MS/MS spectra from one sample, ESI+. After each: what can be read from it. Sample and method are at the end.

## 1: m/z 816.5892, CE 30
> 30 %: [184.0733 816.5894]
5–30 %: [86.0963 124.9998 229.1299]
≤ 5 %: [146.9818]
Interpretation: Tentative composition C48H83NO7P+. Likely class: Glycerophospholipids. Confidence 0.87.
Annotated peaks: 816.5894: precursor; 184.0733: C5H15NO4P+; 124.9998: C2H6O4P+; 86.0963: C5H12N+

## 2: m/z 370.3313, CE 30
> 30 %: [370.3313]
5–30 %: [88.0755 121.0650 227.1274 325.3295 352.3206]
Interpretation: The ion is C22H44NO3+. Confidence 0.95.
Annotated peaks: 370.3313: precursor; 352.3206: C22H42NO2+ (loss of H2O); 121.0650: C8H9O+; 88.0755: C4H10NO+

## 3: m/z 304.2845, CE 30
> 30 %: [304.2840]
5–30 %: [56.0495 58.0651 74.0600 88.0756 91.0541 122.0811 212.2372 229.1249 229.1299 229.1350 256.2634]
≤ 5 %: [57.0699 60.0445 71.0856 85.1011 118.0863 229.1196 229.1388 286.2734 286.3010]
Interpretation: [M+H]+ of C17H37NO3; a weak lead is N,N-bis(2-hydroxyethyl)tridecan-1-amine oxide, CCCCCCCCCCCCC[N+]([O-])(CCO)CCO or something close to it. Likely class: Organonitrogen compounds. Confidence 0.65.
Structure candidates for C17H37NO3 [M+H]+, most likely first: 0.65 N,N-bis(2-hydroxyethyl)tridecan-1-amine oxide, CCCCCCCCCCCCC[N+]([O-])(CCO)CCO; 0.35 not listed
Annotated peaks: 304.2840: precursor; 286.2734: C17H36NO2+ (loss of H2O); 256.2634: C16H34NO+ (loss of CH4O2); 212.2372: C14H30N+ (loss of C3H8O3); 122.0811: C4H12NO3+ (loss of C13H26); 118.0863: C5H12NO2+ (loss of C12H26O); 91.0541: C7H7+; 88.0756: C4H10NO+; 85.1011: C6H13+; 74.0600: C3H8NO+; 71.0856: C5H11+; 60.0445: C2H6NO+; 58.0651: C3H8N+; 57.0699: C4H9+; 56.0495: C3H6N+

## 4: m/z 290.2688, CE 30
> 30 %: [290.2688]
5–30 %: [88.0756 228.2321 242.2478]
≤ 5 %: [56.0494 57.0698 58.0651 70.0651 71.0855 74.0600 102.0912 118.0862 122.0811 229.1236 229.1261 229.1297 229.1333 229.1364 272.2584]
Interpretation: Ion C16H36NO3+, likely [M+H]+ of C16H35NO3; structure open. Confidence 0.76.
Structure candidates for C16H35NO3 [M+H]+, most likely first: 0.23 N,N-bis(2-hydroxyethyl)dodecan-1-amine oxide, CCCCCCCCCCCC[N+]([O-])(CCO)CCO; 0.21 2-[decyl-[2-(2-hydroxyethoxy)ethyl]amino]ethanol, CCCCCCCCCCN(CCO)CCOCCO; 0.05 1-[bis(2-hydroxyethyl)amino]dodecan-2-ol, CCCCCCCCCCC(O)CN(CCO)CCO; 0.51 not listed
Annotated peaks: 290.2688: precursor; 272.2584: C16H34NO2+ (loss of H2O); 242.2478: C15H32NO+ (loss of CH4O2); 228.2321: C14H30NO+ (loss of C2H6O2); 122.0811: C4H12NO3+ (loss of C12H24); 102.0912: C5H12NO+ (loss of C11H24O2); 88.0756: C4H10NO+; 74.0600: C3H8NO+; 70.0651: C4H8N+; 58.0651: C3H8N+; 57.0698: C4H9+; 56.0494: C3H6N+

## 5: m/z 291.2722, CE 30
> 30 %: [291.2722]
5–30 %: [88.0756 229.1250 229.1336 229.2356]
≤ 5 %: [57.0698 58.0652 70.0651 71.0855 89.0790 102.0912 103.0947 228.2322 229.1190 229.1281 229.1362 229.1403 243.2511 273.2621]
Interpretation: The ion is C16H36NO3+. What was isolated is the M+1 isotope of that ion.

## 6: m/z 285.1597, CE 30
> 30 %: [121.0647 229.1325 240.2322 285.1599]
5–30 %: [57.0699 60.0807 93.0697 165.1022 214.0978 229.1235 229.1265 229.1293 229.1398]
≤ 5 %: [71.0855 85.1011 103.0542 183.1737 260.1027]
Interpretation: Tentative composition C17H21N2O2+.

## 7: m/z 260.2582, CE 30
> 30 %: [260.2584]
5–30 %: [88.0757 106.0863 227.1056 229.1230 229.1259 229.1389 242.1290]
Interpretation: Tentative composition C15H34NO2+.

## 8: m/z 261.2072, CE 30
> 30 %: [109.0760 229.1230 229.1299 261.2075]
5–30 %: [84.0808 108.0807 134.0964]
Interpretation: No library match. Formula: undetermined. Small ions: 134.0964 C9H12N+, 109.0760 C6H9N2+, 108.0807 C7H10N+, 84.0808 C5H10N+.

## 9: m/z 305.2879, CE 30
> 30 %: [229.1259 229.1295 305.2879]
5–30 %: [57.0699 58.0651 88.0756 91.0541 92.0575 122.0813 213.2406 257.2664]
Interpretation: The ion is C17H38NO3+. What was isolated is the M+1 isotope of that ion.

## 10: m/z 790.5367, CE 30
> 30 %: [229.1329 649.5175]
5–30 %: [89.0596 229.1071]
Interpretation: Tentative composition C45H77NO8P+. Likely class: Glycerophospholipids. Confidence 0.81.
Annotated peaks: 649.5175: C43H69O4+ (loss of C2H8NO4P)

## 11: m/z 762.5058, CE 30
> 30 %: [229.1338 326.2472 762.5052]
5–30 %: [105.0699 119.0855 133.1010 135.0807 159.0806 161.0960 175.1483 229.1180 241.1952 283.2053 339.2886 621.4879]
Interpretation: Tentative composition C43H73NO8P+. Confidence 0.69.
Annotated peaks: 762.5052: precursor; 621.4879: C41H65O4+ (loss of C2H8NO4P); 339.2886: C21H39O3+; 326.2472: C22H32NO+; 283.2053: C20H27O+; 241.1952: C18H25+; 175.1483: C13H19+; 161.0960: C11H13O+; 159.0806: C11H11O+; 135.0807: C9H11O+; 133.1010: C10H13+; 119.0855: C9H11+; 105.0699: C8H9+

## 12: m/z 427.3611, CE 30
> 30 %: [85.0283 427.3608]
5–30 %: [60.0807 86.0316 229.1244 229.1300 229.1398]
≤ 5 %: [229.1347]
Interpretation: The ion is C25H48NO4+. Likely class: Fatty Acyls. What was isolated is the M+1 isotope of that ion. Confidence 0.97.

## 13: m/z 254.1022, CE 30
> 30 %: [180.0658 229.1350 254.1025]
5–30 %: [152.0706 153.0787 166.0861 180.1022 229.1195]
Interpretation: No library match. Formula: undetermined. Neutral losses: C2H2O3 to 180.1022. Small ions: 166.0861 C9H12NO2+, 152.0706 C8H10NO2+.

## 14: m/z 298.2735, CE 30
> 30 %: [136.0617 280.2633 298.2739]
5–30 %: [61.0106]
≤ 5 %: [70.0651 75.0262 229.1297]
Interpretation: Tentative composition C18H36NO2+. The call may need more than this one scan.

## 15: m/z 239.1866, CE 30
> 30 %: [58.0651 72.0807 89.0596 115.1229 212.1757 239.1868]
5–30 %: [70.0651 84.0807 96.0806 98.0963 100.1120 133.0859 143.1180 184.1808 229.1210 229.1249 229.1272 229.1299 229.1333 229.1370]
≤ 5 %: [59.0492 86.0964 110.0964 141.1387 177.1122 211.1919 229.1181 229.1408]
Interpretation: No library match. Formula: undetermined. Neutral losses: HCN to 212.1757. Small ions: 143.1180 C7H15N2O+, 141.1387 C8H17N2+, 115.1229 C6H15N2+, 110.0964 C7H12N+, 100.1120 C6H14N+, 98.0963 C6H12N+, 96.0806 C6H10N+, 86.0964 C5H12N+, 84.0807 C5H10N+, 72.0807 C4H10N+, 70.0651 C4H8N+, 58.0651 C3H8N+. Possible markers: 84.0807 (lysine or pipecolate immonium), 70.0651 (proline immonium).

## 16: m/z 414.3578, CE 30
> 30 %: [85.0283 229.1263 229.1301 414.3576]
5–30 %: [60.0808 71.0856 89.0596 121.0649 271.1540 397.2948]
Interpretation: The ion is C24H48NO4+.

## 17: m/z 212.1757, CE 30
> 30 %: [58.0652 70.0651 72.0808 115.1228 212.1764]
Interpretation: Ion C11H22N3O+, likely [M+H]+ of C11H21N3O; structure open. Likely class: Carboxylic acids and derivatives. Confidence 0.79.
Structure candidates for C11H21N3O [M+H]+, most likely first: 0.07 CC(C)CCN1CCN2C(=O)NCC2C1; 0.03 1-ethyl-4-pyrrolidin-2-yl-1,4-diazepan-2-one, CCN1CCCN(C2CCCN2)CC1=O; 0.90 not listed
Annotated peaks: 212.1764: precursor; 115.1228: C6H15N2+ (loss of C5H7NO); 72.0808: C4H10N+ (loss of C7H12N2O); 70.0651: C4H8N+ (loss of C7H14N2O); 58.0652: C3H8N+ (loss of C8H14N2O)

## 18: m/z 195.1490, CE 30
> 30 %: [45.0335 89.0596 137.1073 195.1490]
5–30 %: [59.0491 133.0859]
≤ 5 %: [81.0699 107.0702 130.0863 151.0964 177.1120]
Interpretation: Tentative composition C11H19N2O+. Confidence 0.74.
Annotated peaks: 195.1490: precursor; 137.1073: C8H13N2+ (loss of C3H6O); 59.0491: C3H7O+ (loss of C8H12N2); 45.0335: C2H5O+ (loss of C9H14N2)

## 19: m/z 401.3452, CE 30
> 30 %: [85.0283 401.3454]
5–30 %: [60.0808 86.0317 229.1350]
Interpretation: The ion is C23H46NO4+. Likely class: Fatty Acyls. What was isolated is the M+1 isotope of that ion. Confidence 0.98.
